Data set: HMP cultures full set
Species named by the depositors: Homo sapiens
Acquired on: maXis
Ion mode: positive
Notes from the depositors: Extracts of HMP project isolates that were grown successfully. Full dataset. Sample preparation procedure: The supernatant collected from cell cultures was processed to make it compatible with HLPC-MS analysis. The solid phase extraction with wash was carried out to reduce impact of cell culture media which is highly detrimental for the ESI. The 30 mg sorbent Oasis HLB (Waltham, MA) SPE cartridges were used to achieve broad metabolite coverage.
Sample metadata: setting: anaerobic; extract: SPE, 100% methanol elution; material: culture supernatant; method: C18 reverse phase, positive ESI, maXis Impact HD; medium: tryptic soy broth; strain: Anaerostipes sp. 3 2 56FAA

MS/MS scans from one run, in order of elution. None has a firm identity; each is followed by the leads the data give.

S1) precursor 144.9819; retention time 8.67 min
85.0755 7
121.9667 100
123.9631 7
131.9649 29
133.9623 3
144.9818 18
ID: Likely inorganic or metal-containing ion. Confidence 0.80.

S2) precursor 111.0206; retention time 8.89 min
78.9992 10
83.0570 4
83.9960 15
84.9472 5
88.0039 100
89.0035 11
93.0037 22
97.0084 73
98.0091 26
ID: Tentative composition C2H8O3P+. A better scan would help confirm this. Some main peaks are unassigned, so the spectrum may be mixed.

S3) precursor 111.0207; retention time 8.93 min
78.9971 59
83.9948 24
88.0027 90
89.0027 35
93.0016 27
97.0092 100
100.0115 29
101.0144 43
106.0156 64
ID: Tentative composition C2H8O3P+. A better scan would help confirm this. Some main peaks are unassigned, so the spectrum may be mixed.

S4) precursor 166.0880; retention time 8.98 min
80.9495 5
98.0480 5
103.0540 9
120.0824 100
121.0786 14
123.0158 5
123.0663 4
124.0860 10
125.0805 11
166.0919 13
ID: By mass alone: 103.0540 C8H7+. Formula: undetermined. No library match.

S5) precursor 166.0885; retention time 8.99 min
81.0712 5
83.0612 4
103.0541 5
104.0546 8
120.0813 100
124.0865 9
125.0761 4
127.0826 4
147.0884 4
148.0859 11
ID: Formula: undetermined. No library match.

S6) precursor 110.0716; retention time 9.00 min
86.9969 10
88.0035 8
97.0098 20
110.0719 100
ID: Composition C5H8N3+; not identified further. A better scan would help confirm this.

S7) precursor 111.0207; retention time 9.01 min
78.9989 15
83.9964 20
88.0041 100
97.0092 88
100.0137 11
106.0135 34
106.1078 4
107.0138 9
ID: Tentative composition C2H8O3P+. A better scan would help confirm this. Some main peaks are unassigned, so the spectrum may be mixed.

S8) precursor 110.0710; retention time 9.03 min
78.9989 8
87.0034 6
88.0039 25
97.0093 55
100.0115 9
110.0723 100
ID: Tentative composition C5H8N3+.

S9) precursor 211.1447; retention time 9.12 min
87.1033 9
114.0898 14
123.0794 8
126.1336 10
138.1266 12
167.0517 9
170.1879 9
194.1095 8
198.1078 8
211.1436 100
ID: Ion C11H19N2O2+, likely [M+H]+ of C11H18N2O2; structure open.

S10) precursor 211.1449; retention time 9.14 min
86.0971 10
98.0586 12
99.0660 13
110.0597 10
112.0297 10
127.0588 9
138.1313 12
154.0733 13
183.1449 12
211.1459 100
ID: Tentative composition C11H19N2O2+.

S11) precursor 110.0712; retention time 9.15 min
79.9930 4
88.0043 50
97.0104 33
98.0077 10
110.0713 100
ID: Composition C5H8N3+; not identified further. A better scan would help confirm this.

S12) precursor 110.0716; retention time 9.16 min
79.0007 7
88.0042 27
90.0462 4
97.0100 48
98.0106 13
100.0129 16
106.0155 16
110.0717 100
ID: Composition C5H8N3+; not identified further. A better scan would help confirm this.

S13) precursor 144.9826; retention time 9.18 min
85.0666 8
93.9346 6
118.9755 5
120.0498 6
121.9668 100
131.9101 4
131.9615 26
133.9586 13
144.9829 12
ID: Likely inorganic or metal-containing ion. Confidence 0.80.

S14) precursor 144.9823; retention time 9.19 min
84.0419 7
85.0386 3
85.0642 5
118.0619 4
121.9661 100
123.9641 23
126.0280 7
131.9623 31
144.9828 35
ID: Likely inorganic or metal-containing ion. Confidence 0.80.

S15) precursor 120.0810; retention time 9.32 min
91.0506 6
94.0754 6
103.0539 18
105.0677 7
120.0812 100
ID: Composition C8H10N+; not identified further.
